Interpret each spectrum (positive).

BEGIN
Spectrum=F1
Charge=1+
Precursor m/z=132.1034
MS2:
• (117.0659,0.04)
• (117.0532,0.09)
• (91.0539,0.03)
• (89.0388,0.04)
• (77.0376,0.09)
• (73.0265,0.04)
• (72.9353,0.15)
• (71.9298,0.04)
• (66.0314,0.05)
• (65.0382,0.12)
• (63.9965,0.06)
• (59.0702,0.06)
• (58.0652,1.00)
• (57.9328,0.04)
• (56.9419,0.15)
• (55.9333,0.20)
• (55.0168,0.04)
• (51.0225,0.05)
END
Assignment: Likely formula C6H13NO2 ([M+H]+, ion C6H14NO2+). (p = 0.79). Eluted at 1.0 min.
Fragment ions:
- 65.0382 = C5H5+ loss of CH9NO2
- 58.0652 = C3H8N+ loss of C3H6O2
- 55.0168 = C3H3O+ loss of C3H11NO
- 51.0225 = C4H3+ loss of C2H11NO2

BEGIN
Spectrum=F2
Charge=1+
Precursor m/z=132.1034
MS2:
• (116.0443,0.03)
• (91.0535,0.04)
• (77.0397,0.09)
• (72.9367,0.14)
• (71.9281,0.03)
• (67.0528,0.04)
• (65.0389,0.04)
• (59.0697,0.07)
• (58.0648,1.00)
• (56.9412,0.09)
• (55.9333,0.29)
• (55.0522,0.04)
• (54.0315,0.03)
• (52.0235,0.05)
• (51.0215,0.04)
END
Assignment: Likely formula C6H13NO2 ([M+H]+, ion C6H14NO2+). (p = 0.80). Eluted at 1.0 min.
Fragment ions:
- 67.0528 = C5H7+ loss of CH7NO2
- 58.0648 = C3H8N+ loss of C3H6O2
- 51.0215 = C4H3+ loss of C2H11NO2

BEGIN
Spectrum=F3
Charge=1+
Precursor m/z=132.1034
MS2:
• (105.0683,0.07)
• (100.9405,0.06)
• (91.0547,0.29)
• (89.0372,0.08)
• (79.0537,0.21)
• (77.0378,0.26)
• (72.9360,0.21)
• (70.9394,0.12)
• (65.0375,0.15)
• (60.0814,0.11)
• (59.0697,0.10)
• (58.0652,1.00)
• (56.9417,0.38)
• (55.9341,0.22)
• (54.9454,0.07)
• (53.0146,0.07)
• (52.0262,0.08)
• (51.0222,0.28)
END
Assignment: Low-mass fragments fit 60.0814 C3H10N+, 58.0652 C3H8N+. Eluted at 1.0 min.

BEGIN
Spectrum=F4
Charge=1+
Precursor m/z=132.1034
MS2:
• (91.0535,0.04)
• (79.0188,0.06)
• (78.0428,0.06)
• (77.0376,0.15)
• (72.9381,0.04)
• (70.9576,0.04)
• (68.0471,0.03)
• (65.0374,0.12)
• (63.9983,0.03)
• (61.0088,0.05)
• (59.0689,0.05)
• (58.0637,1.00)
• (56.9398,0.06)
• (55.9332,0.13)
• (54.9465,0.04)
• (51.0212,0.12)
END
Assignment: Likely formula C6H13NO2 ([M+H]+, ion C6H14NO2+). (p = 0.78). Eluted at 1.0 min.
Fragment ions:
- 65.0374 = C5H5+ loss of CH9NO2
- 58.0637 = C3H8N+ loss of C3H6O2

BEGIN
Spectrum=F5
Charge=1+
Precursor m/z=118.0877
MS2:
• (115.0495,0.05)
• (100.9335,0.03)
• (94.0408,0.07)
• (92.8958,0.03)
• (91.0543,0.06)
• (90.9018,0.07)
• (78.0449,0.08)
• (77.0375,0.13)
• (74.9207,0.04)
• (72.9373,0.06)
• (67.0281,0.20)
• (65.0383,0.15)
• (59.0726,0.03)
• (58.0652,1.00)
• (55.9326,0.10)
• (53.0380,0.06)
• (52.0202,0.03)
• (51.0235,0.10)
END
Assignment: Low-mass fragments fit 58.0652 C3H8N+. Eluted at 1.0 min.

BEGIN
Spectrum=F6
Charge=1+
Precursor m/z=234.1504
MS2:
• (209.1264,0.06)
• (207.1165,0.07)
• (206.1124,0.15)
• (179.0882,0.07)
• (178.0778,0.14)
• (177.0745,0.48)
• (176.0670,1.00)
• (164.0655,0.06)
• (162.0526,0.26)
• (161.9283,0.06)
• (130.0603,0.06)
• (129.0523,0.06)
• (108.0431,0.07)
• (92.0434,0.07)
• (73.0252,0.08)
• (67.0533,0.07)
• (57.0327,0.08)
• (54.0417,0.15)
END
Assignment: Ion formula probably C14H20NO2+. A better scan would help confirm this. Much of the strong signal is not assigned to this ion. Eluted at 1.1 min.

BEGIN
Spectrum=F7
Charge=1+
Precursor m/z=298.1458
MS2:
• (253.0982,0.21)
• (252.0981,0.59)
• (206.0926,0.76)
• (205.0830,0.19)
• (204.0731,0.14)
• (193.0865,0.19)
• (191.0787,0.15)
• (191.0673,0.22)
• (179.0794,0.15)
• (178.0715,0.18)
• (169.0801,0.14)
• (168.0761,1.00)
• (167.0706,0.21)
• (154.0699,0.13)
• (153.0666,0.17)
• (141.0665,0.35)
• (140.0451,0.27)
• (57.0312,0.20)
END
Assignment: Ion formula probably C18H20NO3+. A better scan would help confirm this. Much of the strong signal is not assigned to this ion. Eluted at 1.1 min.

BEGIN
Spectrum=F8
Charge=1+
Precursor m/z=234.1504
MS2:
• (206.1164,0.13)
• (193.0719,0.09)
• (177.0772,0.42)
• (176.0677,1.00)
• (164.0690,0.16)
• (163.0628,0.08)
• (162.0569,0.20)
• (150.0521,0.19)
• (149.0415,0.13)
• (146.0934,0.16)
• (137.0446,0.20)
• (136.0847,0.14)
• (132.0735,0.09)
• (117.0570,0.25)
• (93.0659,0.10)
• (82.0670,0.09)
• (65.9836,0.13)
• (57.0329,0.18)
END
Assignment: Ion formula probably C14H20NO2+. A better scan would help confirm this. Much of the strong signal is not assigned to this ion. Eluted at 1.1 min.

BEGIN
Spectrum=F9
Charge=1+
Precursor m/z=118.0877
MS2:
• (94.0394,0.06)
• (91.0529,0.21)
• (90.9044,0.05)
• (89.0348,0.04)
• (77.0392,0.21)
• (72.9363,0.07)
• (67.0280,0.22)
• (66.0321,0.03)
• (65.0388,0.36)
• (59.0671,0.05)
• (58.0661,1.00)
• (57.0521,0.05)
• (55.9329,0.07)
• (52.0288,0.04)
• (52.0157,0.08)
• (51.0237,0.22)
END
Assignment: Precursor loses C2H4O2 to 58.0661. Low-mass fragments fit 58.0661 C3H8N+. Eluted at 1.1 min.

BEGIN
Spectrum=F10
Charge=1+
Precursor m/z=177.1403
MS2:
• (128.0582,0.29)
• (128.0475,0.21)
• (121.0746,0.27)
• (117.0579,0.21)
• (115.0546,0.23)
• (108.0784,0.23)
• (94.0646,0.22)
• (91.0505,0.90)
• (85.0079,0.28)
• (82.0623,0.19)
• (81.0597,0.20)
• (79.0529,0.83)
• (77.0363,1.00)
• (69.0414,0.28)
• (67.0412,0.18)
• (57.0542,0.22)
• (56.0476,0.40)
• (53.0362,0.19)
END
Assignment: Not annotated. Eluted at 1.2 min.

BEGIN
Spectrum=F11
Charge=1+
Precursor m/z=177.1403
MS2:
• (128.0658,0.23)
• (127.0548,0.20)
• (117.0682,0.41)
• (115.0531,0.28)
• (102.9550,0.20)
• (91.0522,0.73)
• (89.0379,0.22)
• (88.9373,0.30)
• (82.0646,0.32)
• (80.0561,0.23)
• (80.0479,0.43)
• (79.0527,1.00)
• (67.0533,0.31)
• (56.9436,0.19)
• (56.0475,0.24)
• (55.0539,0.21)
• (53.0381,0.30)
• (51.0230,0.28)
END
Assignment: Low-mass fragments fit 55.0539 C4H7+, 51.0230 C4H3+. Eluted at 1.2 min.

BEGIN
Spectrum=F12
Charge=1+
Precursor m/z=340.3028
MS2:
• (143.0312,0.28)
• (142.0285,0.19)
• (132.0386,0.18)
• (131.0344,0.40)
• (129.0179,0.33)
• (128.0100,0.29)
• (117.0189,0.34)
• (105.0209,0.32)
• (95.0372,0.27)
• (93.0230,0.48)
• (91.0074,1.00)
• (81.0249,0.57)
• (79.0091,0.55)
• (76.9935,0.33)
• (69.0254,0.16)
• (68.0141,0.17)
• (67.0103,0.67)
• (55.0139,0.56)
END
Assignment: No annotation. Eluted at 2.1 min.

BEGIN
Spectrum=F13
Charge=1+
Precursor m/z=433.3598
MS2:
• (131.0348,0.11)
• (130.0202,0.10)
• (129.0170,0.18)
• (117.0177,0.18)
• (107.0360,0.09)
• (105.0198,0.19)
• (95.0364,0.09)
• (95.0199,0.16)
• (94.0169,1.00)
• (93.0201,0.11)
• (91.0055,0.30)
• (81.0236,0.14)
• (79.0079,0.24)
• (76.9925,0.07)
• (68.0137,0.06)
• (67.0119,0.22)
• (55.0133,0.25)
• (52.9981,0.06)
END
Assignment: Tentative formulas, best first: C23H49N2O5+ (score 0.10, explains 63%). Eluted at 2.4 min.

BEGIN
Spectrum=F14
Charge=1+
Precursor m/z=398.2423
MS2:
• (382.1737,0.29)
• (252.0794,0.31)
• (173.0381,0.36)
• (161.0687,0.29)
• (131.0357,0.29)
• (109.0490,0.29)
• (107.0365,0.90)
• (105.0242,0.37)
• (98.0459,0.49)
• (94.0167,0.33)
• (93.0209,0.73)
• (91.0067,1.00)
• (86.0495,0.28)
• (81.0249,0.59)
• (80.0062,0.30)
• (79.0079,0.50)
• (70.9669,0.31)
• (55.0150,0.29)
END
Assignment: Ion formula probably C21H33N3NaO3+. This ion alone may not settle the call. Eluted at 2.7 min.

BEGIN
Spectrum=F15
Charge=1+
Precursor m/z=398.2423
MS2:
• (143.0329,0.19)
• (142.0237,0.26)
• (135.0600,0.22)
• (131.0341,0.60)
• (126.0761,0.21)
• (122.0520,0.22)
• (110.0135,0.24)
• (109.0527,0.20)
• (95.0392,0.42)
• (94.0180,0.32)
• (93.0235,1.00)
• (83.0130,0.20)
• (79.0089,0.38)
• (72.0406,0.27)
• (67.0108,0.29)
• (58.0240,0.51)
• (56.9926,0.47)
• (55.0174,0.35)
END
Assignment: Ion formula probably C21H33N3NaO3+. This ion alone may not settle the call. Eluted at 2.7 min.

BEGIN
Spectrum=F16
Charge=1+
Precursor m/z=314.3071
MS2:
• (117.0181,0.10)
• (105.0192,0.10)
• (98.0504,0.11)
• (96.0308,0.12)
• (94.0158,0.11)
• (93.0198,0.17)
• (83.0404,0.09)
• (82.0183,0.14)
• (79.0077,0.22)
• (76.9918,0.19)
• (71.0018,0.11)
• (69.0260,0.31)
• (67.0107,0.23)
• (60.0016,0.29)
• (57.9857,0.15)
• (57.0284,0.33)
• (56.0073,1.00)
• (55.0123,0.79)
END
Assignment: Ion formula probably C19H40NO2+. A better scan would help confirm this. Much of the strong signal is not assigned to this ion. Eluted at 3.1 min.

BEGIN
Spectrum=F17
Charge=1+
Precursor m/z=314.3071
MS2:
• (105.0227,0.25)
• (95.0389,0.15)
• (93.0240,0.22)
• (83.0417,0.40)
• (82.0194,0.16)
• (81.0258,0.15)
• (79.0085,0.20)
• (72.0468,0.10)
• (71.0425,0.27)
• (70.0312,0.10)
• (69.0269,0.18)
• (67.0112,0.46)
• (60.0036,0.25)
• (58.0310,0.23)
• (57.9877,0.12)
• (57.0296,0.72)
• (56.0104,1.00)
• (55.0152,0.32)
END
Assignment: Ion formula probably C19H40NO2+. A better scan would help confirm this. Much of the strong signal is not assigned to this ion. Eluted at 3.1 min.

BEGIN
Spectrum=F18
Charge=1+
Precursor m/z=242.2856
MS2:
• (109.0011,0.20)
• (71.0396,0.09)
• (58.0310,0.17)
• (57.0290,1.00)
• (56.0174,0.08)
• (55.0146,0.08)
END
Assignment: Ion formula probably C16H36N+. A better scan would help confirm this. Much of the strong signal is not assigned to this ion. Eluted at 3.1 min.

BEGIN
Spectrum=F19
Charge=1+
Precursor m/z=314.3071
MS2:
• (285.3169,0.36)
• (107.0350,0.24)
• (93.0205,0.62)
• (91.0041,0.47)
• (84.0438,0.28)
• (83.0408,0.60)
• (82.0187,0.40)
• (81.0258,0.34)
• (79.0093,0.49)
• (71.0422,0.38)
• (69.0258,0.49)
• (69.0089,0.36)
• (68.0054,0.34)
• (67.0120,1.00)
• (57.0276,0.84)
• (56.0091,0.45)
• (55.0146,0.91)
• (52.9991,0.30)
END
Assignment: Ion formula probably C19H40NO2+. A better scan would help confirm this. Much of the strong signal is not assigned to this ion. Eluted at 3.2 min.

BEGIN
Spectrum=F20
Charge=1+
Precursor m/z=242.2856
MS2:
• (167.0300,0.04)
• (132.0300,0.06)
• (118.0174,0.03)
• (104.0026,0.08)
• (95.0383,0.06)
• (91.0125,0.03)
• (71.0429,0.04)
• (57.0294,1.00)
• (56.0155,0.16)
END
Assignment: Ion formula probably C16H36N+. A better scan would help confirm this. Much of the strong signal is not assigned to this ion. Eluted at 3.2 min.

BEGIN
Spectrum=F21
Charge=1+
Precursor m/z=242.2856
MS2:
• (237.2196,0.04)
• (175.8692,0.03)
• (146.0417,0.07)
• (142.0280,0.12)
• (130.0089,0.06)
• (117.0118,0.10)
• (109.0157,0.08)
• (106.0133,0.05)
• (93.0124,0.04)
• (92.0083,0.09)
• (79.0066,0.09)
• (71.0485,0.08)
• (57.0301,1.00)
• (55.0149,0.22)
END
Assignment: Ion formula probably C16H36N+. A better scan would help confirm this. Much of the strong signal is not assigned to this ion. Eluted at 3.2 min.

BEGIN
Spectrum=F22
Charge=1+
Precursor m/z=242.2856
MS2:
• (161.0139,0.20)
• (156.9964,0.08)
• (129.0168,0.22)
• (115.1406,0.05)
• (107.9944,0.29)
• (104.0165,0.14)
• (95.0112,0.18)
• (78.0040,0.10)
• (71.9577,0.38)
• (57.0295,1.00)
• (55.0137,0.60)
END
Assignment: Ion formula probably C16H36N+. A better scan would help confirm this. Much of the strong signal is not assigned to this ion. Eluted at 3.2 min.

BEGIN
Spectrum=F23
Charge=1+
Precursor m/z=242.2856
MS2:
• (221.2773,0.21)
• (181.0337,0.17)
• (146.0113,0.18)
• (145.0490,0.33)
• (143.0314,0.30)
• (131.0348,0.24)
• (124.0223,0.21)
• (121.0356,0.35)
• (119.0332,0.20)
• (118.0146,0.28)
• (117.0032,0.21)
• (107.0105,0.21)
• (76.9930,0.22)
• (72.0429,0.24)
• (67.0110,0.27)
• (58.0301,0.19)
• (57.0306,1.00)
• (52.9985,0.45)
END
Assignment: Ion formula probably C16H36N+. A better scan would help confirm this. Much of the strong signal is not assigned to this ion. Eluted at 3.2 min.

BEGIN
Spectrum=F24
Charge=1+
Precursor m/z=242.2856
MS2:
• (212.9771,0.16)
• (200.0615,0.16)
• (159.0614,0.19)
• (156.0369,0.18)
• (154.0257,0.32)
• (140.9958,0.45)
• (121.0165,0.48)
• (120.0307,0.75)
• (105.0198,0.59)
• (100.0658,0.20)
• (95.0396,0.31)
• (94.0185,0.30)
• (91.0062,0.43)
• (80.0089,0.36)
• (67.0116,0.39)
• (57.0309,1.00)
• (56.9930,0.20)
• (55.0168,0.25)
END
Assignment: Ion formula probably C16H36N+. A better scan would help confirm this. Much of the strong signal is not assigned to this ion. Eluted at 3.2 min.

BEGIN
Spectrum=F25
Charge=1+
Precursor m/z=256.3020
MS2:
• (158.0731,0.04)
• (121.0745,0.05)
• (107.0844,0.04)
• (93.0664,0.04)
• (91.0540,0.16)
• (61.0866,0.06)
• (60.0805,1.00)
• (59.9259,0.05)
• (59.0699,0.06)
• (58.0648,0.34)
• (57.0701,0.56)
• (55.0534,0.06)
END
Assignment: Low-mass fragments fit 60.0805 C3H10N+, 58.0648 C3H8N+, 57.0701 C4H9+, 55.0534 C4H7+. Eluted at 3.2 min.

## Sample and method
Organism listed for the study: Marine sponges, algae and tunicates
Study design: The study prioritised one sponge extract containing a new alkaloid family.
Method: UPLC-QTOF MS/MS, Agilent 6545
Extract: n-BuOH partition of EtOH extract
Material: marine sponge n-BuOH extract
Data set: Marine Specimens Lab
Accession: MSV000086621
